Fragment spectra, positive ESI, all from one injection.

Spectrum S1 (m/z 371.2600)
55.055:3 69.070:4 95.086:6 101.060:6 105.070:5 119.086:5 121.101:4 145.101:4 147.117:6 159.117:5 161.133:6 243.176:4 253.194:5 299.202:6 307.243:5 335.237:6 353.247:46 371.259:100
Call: Precursor loses CH2O2 + H2O to 307.243. Low-mass fragments fit 161.133 C12H17+, 159.117 C12H15+, 147.117 C11H15+, 145.101 C11H13+, 121.101 C9H13+, 119.086 C9H11+, 105.070 C8H9+, 101.060 C5H9O2+, 95.086 C7H11+, 69.070 C5H9+, 55.055 C4H7+. Eluted at 319 s.

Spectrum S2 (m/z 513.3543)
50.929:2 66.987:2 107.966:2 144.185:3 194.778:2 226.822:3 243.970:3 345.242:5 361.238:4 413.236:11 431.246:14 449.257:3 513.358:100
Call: The ion is C30H50NaO5+. A better scan would help confirm this. Eluted at 320 s.

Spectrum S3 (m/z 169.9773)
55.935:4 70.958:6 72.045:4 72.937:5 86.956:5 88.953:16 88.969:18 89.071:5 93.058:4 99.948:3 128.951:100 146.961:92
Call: Likely inorganic or metal-containing ion. Eluted at 321 s.

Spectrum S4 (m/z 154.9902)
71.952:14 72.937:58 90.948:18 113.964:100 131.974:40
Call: Likely inorganic or metal-containing ion. Eluted at 321 s.

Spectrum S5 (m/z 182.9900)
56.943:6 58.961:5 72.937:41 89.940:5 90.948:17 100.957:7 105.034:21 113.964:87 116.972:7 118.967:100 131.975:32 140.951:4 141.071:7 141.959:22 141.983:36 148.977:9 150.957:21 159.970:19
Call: Likely inorganic or metal-containing ion. Eluted at 322 s.

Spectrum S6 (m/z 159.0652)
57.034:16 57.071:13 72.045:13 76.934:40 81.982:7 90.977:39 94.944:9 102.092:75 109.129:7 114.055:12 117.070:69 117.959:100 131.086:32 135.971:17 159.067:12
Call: Likely inorganic or metal-containing ion. A better scan would help confirm this. Eluted at 323 s.

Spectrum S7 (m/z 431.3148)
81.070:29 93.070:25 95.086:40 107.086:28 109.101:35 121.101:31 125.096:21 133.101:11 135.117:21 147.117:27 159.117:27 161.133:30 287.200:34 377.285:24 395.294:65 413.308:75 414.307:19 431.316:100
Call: The ion is C27H43O4+. Class: Steroids and steroid derivatives. Eluted at 324 s.
Peak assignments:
  81.070: C6H9+
  93.070: C7H9+
  95.086: C7H11+
  107.086: C8H11+
  109.101: C8H13+
  121.101: C9H13+
  125.096: C8H13O+
  133.101: C10H13+
  135.117: C10H15+
  147.117: C11H15+
  159.117: C12H15+
  161.133: C12H17+
  287.200: C19H27O2+
  377.285: C27H37O+ loss of 3 H2O
  395.294: C27H39O2+ loss of 2 H2O
  431.316: C27H43O4+ precursor

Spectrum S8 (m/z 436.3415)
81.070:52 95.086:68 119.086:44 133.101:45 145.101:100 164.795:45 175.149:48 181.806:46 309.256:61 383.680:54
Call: [M+NH4]+ of C26H42O4; best candidate, uncertain: Maxacalcitol, C=C1C(=CC=C2CCCC3(C)C2CCC3C(C)OCCC(C)(C)O)CC(O)CC1O. Class: Steroids and steroid derivatives. Eluted at 324 s.
Peak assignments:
  81.070: C6H9+
  95.086: C7H11+
  119.086: C9H11+
  133.101: C10H13+
  145.101: C11H13+
  175.149: C13H19+
Possible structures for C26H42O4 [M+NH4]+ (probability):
  Maxacalcitol, C=C1C(=CC=C2CCCC3(C)C2CCC3C(C)OCCC(C)(C)O)CC(O)CC1O 0.62
  CCC1C(O)C2C3CCC(C(C)COC(C)=O)C3(C)CCC2C2(C)CCC(=O)CC12 0.06
  other 0.32

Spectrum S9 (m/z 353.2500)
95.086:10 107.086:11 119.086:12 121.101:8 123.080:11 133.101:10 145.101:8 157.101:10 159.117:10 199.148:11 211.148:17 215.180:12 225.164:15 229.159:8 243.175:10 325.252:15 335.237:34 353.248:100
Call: Low-mass fragments fit 145.101 C11H13+, 133.101 C10H13+, 123.080 C8H11O+, 121.101 C9H13+, 119.086 C9H11+, 107.086 C8H11+, 95.086 C7H11+. Eluted at 324 s.

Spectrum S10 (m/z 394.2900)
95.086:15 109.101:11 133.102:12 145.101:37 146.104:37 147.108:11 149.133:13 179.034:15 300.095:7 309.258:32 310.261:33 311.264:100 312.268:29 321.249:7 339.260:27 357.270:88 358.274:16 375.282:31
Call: Low-mass fragments fit 149.133 C11H17+, 145.101 C11H13+, 133.102 C10H13+, 109.101 C8H13+, 95.086 C7H11+. Eluted at 325 s.

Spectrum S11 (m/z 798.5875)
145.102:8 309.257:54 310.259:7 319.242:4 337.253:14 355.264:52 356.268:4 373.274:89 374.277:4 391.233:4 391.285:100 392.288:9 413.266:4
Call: Likely 12-Ketolithocholic acid, CC(CCC(=O)O)C1CCC2C3CCC4CC(O)CCC4(C)C3CC(=O)C12C or a close isomer (C24H38O4, [2M+NH4]+). Class: Steroids and steroid derivatives. This ion alone may not settle the call. Eluted at 326 s.
Peak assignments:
  145.102: C11H13+
  309.257: C23H33+
  337.253: C24H33O+
  355.264: C24H35O2+
  373.274: C24H37O3+
  391.285: C24H39O4+

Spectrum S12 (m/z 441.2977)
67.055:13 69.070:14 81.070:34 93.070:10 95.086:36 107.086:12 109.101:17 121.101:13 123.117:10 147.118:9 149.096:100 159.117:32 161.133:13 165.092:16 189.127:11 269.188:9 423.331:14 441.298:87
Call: [M+Na]+ of C26H42O4; best candidate, uncertain: Maxacalcitol, C=C1C(=CC=C2CCCC3(C)C2CCC3C(C)OCCC(C)(C)O)CC(O)CC1O. Eluted at 326 s.
Peak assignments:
  67.055: C5H7+
  69.070: C5H9+
  81.070: C6H9+
  93.070: C7H9+
  95.086: C7H11+
  107.086: C8H11+
  109.101: C8H13+
  121.101: C9H13+
  123.117: C9H15+
  147.118: C11H15+
  149.096: C10H13O+
  159.117: C12H15+
  161.133: C12H17+
  165.092: C10H13O2+
  189.127: C13H17O+
  269.188: C17H26NaO+
  441.298: C26H42NaO4+ precursor
Possible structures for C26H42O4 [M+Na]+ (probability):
  Maxacalcitol, C=C1C(=CC=C2CCCC3(C)C2CCC3C(C)OCCC(C)(C)O)CC(O)CC1O 0.56
  CCC1C(=O)C2C3CCC(C(C)CCC(=O)O)C3(C)CCC2C2(C)CCC(O)CC12 0.09
  C=C1C(=CC=C2CCCC3(C)C2CCC3C(C)COCC(C)(C)O)CC(O)CC1O 0.05
  CC1OC(O)C2C1C(O)CC1C3(C)CCC4C(C)(C)CCCC4(C)C3CC(=O)C21C 0.04
  other 0.26

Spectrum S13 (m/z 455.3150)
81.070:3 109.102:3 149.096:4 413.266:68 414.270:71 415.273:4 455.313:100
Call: Best ion formula, uncertain: C27H44NaO4+. Eluted at 327 s.

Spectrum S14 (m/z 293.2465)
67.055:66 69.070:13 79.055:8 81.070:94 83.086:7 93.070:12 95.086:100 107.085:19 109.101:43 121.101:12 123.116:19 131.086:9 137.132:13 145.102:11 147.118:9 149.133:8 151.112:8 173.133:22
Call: A weak lead: FA 18:3 methyl ester, C19H32O2, [M+H]+. Eluted at 330 s.
Peak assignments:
  67.055: C5H7+
  69.070: C5H9+
  79.055: C6H7+
  81.070: C6H9+
  83.086: C6H11+
  93.070: C7H9+
  95.086: C7H11+
  107.085: C8H11+
  109.101: C8H13+
  121.101: C9H13+
  123.116: C9H15+
  131.086: C10H11+
  137.132: C10H17+
  145.102: C11H13+
  149.133: C11H17+
  151.112: C10H15O+

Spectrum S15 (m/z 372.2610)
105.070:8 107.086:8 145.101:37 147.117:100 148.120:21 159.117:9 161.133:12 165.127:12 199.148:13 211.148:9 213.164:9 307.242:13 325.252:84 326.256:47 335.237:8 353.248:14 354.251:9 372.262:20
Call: Precursor loses CH2O2 to 326.256. Low-mass fragments fit 165.127 C11H17O+, 161.133 C12H17+, 159.117 C12H15+, 147.117 C11H15+, 145.101 C11H13+, 107.086 C8H11+, 105.070 C8H9+. Eluted at 330 s.

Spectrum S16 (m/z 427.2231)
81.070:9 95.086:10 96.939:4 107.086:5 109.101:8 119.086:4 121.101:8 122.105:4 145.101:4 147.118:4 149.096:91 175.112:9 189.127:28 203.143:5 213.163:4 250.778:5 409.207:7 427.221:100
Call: Low-mass fragments fit 149.096 C10H13O+, 121.101 C9H13+, 109.101 C8H13+, 107.086 C8H11+, 95.086 C7H11+, 81.070 C6H9+. Candidate ion formulas, none certain: C24H31N2O5+, score 0.19; C22H36O6P+, score 0.12. Eluted at 331 s.

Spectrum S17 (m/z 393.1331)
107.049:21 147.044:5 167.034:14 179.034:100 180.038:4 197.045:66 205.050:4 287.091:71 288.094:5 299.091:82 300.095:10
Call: Tentatively methylphelligrin A, COc1cc2c(c(O)c1Cc1ccccc1O)C(=O)CC(c1ccc(O)cc1)O2 or a related isomer (C23H20O6, [M+H]+). Class: Diarylheptanoids. Eluted at 335 s.
Peak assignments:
  107.049: C7H7O+
  147.044: C9H7O2+
  167.034: C8H7O4+
  179.034: C9H7O4+
  197.045: C9H9O5+
  287.091: C16H15O5+
  299.091: C17H15O5+ loss of C6H6O
Possible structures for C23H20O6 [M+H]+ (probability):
  COc1cc(O)c(Cc2ccccc2O)c(O)c1C(=O)C=Cc1ccc(O)cc1 0.17
  methylphelligrin A, COc1cc2c(c(O)c1Cc1ccccc1O)C(=O)CC(c1ccc(O)cc1)O2 0.14
  Methylphelligrin B, COc1cc(O)c2c(c1Cc1ccccc1O)OC(c1ccc(O)cc1)CC2=O 0.11
  COc1cc(O)c(Cc2ccccc2O)c2c1C(=O)CC(c1ccc(O)cc1)O2 (in silico) 0.10
  other 0.48

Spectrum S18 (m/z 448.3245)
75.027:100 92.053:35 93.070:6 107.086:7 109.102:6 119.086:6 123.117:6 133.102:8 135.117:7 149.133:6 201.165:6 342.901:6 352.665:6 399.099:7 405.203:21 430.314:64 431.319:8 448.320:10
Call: Best ion formula, uncertain: C27H46NO2S+. Eluted at 335 s.
Peak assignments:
  75.027: C3H7S+
  92.053: C3H10NS+
  93.070: C7H9+
  107.086: C8H11+
  109.102: C8H13+
  119.086: C9H11+
  123.117: C9H15+
  133.102: C10H13+
  135.117: C10H15+
  149.133: C11H17+
  430.314: C27H44NOS+ loss of H2O
  448.320: C27H46NO2S+ precursor
Possible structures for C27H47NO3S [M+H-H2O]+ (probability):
  CSCCNC(=O)CCC(C)C1CCC2C3C(O)CC4CC(O)CCC4(C)C3CCC12C 0.41
  CSCCNC(=O)CCC(C)C1CCC2C3CCC4CC(O)CCC4(C)C3CC(O)C12C 0.05
  other 0.54

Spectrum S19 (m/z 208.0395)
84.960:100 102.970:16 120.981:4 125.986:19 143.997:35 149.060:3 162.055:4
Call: Probably not a sample metabolite as such: calcium adduct ion, CaC7H10N3O2+. Eluted at 336 s.

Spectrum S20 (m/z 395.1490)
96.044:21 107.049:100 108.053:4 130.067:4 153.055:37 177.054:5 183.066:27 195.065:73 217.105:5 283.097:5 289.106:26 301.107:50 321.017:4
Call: [M+H]+ of C23H22O6; best candidate, uncertain: COc1cc(O)c(Cc2ccccc2O)c(O)c1C(=O)CCc1ccc(O)cc1. Class: Diarylheptanoids. Eluted at 337 s.
Peak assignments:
  107.049: C7H7O+
  153.055: C8H9O3+
  183.066: C9H11O4+
  195.065: C10H11O4+
  283.097: C17H15O4+
  289.106: C16H17O5+
  301.107: C17H17O5+ loss of C6H6O
Possible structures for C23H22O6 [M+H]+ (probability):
  COc1cc(O)c(Cc2ccccc2O)c(O)c1C(=O)CCc1ccc(O)cc1 0.58
  other 0.42

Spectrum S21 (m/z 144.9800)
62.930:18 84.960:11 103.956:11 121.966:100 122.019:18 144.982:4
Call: Likely inorganic or metal-containing ion. Eluted at 340 s.

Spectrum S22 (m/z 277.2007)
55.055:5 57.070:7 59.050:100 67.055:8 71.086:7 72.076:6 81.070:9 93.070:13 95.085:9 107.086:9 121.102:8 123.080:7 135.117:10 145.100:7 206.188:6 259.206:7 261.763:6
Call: Best ion formula, uncertain: C14H29O5+. Eluted at 341 s.
Peak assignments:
  55.055: C4H7+
  57.070: C4H9+
  59.050: C3H7O+
  67.055: C5H7+
  71.086: C5H11+
  81.070: C6H9+
  93.070: C7H9+
  95.085: C7H11+
  107.086: C8H11+
  121.102: C9H13+
  123.080: C8H11O+
  135.117: C10H15+
  145.100: C11H13+

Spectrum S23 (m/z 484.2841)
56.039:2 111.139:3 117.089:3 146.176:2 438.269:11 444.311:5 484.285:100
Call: Best ion formula, uncertain: C27H43NNaO3S+. This ion alone may not settle the call. Eluted at 344 s.

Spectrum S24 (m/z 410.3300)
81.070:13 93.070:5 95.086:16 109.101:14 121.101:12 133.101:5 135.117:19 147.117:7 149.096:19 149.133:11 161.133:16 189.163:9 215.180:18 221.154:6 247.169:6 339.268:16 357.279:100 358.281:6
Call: Low-mass fragments fit 161.133 C12H17+, 149.133 C11H17+, 147.117 C11H15+, 135.117 C10H15+, 133.101 C10H13+, 121.101 C9H13+, 109.101 C8H13+, 95.086 C7H11+, 93.070 C7H9+, 81.070 C6H9+. Eluted at 344 s.

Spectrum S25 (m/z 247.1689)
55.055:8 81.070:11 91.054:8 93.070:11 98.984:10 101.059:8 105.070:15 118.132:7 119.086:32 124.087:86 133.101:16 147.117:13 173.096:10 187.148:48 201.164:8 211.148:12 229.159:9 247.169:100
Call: The ion is C16H23O2+. Eluted at 345 s.
Peak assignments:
  55.055: C4H7+
  81.070: C6H9+
  91.054: C7H7+
  93.070: C7H9+
  101.059: C5H9O2+
  105.070: C8H9+
  119.086: C9H11+
  133.101: C10H13+
  147.117: C11H15+
  173.096: C12H13O+ loss of C4H10O
  187.148: C14H19+ loss of C2H4O2
  201.164: C15H21+ loss of CH2O2
  211.148: C16H19+ loss of 2 H2O
  229.159: C16H21O+ loss of H2O
  247.169: C16H23O2+ precursor

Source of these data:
Organism or sample type: Rattus norvegicus
Mass spectrometer: Q Exactive
Preparation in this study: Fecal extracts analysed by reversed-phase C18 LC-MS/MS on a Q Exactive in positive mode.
Run details: material: feces; setting: normal light-dark cycle; treatment: control diet
Title: ONR Primary - Rat - fecal
